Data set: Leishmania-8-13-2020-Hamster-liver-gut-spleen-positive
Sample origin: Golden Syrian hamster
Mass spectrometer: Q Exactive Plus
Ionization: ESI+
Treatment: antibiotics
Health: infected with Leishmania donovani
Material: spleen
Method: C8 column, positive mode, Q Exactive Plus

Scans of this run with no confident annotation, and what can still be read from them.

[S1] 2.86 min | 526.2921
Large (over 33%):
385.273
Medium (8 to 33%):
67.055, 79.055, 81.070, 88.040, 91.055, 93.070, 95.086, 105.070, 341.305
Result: Composition C27H45NO7P+; not identified further. Class: Glycerophospholipids.
Peaks: 67.055 = C5H7+; 79.055 = C6H7+; 81.070 = C6H9+; 88.040 = C3H6NO2+; 91.055 = C7H7+; 93.070 = C7H9+; 95.086 = C7H11+; 105.070 = C8H9+; 341.305 = C21H41O3+

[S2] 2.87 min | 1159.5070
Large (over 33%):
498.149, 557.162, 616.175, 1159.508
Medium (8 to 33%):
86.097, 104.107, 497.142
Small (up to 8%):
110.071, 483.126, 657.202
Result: Fragments with one fitting formula: 104.107 C5H14NO+, 86.097 C5H12N+.

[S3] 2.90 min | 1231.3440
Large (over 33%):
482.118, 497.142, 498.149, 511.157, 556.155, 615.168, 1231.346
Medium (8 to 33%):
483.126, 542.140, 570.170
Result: Not annotated.

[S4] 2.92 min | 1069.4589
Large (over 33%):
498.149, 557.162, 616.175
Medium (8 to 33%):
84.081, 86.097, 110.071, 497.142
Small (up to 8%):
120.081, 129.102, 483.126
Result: Fragments with one fitting formula: 120.081 C8H10N+, 110.071 C5H8N3+, 86.097 C5H12N+, 84.081 C5H10N+.

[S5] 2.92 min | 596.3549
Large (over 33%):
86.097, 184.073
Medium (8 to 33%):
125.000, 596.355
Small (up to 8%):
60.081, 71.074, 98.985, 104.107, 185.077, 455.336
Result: Likely the lipid PC 20:1;O2 (C28H54NO10P, [M+H]+).
Peaks: 60.081 = C3H10N+; 86.097 = C5H12N+; 125.000 = C2H6O4P+; 184.073 = C5H15NO4P+; 596.355 = precursor

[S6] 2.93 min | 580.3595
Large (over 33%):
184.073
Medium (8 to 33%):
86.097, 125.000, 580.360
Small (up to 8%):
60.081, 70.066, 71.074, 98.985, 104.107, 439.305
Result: Ion C28H55NO9P+, likely [M+H]+ of C28H54NO9P; structure open. Class: Glycerophospholipids.
Peaks: 60.081 = C3H10N+; 86.097 = C5H12N+; 125.000 = C2H6O4P+; 184.073 = C5H15NO4P+; 580.360 = precursor

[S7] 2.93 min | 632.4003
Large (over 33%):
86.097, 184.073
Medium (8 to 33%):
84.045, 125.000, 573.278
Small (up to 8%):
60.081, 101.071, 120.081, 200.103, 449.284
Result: Fragments with one fitting formula: 120.081 C8H10N+, 101.071 C4H9N2O+, 86.097 C5H12N+, 84.045 C4H6NO+, 60.081 C3H10N+.

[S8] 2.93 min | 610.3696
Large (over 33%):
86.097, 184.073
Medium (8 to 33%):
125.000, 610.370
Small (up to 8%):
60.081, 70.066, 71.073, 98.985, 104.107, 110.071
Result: A weak lead: PC 21:1;O2, C29H56NO10P, [M+H]+.
Peaks: 60.081 = C3H10N+; 86.097 = C5H12N+; 125.000 = C2H6O4P+; 184.073 = C5H15NO4P+; 610.370 = precursor
